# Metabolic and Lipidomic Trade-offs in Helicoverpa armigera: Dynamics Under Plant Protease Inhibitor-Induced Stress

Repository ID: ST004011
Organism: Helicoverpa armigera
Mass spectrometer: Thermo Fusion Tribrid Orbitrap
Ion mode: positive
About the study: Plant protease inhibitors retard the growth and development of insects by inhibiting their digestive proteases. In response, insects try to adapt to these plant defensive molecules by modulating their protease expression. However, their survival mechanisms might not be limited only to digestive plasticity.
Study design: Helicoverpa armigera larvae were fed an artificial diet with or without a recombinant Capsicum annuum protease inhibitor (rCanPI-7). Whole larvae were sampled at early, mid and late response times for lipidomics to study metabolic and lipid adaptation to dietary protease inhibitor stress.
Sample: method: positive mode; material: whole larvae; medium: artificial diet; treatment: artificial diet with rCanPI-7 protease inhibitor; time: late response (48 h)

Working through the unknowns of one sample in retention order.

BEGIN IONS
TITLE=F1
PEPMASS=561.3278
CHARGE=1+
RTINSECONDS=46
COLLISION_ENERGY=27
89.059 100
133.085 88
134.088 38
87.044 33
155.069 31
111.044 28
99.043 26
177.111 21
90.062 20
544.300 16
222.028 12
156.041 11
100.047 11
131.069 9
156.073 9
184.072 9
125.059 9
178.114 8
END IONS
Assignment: Ion C24H50NO13+, likely [M+NH4]+ of C24H46O13; structure open. What was isolated is the M+1 isotope of that ion. (p = 0.82)

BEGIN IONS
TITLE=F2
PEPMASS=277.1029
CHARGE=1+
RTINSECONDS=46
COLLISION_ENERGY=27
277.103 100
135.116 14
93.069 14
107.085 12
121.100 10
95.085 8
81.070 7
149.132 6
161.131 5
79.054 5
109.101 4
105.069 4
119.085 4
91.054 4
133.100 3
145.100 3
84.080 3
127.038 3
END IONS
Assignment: Best ion formula, uncertain: C10H17N2O7+. This spectrum alone may not be enough to confirm it. (p = 0.71).
Assigned peaks: m/z 79.054 C6H7+; m/z 81.070 C6H9+; m/z 84.080 C5H10N+; m/z 91.054 C7H7+; m/z 93.069 C7H9+; m/z 95.085 C7H11+; m/z 105.069 C8H9+; m/z 107.085 C8H11+; m/z 109.101 C8H13+; m/z 119.085 C9H11+; m/z 121.100 C9H13+; m/z 127.038 C6H7O3+; m/z 277.103 C10H17N2O7+ (precursor)
Chance of each structure for C10H16N2O7 [M+H]+: .gamma.-Glutamyl-L-glutamic Acid, NC(CCC(=O)NC(CCC(=O)O)C(=O)O)C(=O)O (7%); Glu-glu, NC(CCC(=O)O)C(=O)NC(CCC(=O)O)C(=O)O (4%); none of these (89%)

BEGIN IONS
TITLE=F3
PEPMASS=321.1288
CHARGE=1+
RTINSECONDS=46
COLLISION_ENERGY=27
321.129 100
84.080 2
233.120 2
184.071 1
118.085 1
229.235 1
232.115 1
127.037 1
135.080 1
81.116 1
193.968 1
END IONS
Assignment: Small ions: 118.085 C5H12NO2+, 84.080 C5H10N+. Formula: undetermined. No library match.

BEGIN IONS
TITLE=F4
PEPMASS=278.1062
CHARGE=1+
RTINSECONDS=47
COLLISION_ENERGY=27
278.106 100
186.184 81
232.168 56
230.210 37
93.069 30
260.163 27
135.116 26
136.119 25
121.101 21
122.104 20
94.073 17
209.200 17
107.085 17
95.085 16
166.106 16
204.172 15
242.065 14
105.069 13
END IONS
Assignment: Small ions: 135.116 C10H15+, 121.101 C9H13+, 107.085 C8H11+, 105.069 C8H9+, 95.085 C7H11+, 93.069 C7H9+. Formula: undetermined. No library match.

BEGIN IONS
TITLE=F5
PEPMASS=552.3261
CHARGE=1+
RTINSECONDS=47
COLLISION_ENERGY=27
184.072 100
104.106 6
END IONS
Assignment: Tentatively the lipid LPC 18:2;O2 (C26H50NO9P, [M+H]+). (p = 0.75).
Assigned peaks: m/z 104.106 C5H14NO+; m/z 184.072 C5H15NO4P+

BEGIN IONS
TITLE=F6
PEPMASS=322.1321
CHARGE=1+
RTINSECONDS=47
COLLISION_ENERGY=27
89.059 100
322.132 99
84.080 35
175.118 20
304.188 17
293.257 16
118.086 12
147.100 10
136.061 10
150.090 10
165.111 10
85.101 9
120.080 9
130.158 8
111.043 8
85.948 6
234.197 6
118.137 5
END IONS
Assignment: Small ions: 130.158 C8H20N+, 120.080 C8H10N+, 118.086 C5H12NO2+, 89.059 C4H9O2+, 85.101 C6H13+, 84.080 C5H10N+. Tentative formulas, best first: C13H24NO6S+, score 0.25. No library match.

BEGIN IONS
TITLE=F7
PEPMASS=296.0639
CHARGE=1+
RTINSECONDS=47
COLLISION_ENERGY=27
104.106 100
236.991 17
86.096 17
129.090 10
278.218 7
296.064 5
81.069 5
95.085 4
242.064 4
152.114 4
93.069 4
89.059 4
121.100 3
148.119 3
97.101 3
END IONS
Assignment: [M+K]+ of C8H20NO6P; best candidate, uncertain: Glycero-3-phosphocholine, C[N+](C)(C)CCOP(=O)([O-])OCC(O)CO. Another ion of the same compound would help confirm this. (p = 0.53).
Assigned peaks: m/z 81.069 C6H9+; m/z 86.096 C5H12N+; m/z 95.085 C7H11+; m/z 104.106 C5H14NO+; m/z 129.090 C7H13O2+; m/z 236.991 C5H11KO6P+ loss of C3H9N; m/z 296.064 C8H20KNO6P+ (precursor)

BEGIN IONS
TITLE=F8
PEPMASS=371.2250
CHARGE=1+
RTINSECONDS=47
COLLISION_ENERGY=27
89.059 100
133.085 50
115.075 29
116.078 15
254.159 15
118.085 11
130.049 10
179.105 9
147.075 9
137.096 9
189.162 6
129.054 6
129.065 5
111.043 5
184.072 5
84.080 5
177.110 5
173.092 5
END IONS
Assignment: Best ion formula, uncertain: C20H35O4S+. (p = 0.52) The spectrum may be mixed.
Assigned peaks: m/z 111.043 C6H7O2+; m/z 115.075 C6H11O2+; m/z 129.054 C6H9O3+; m/z 137.096 C9H13O+; m/z 179.105 C11H15O2+; m/z 189.162 C14H21+
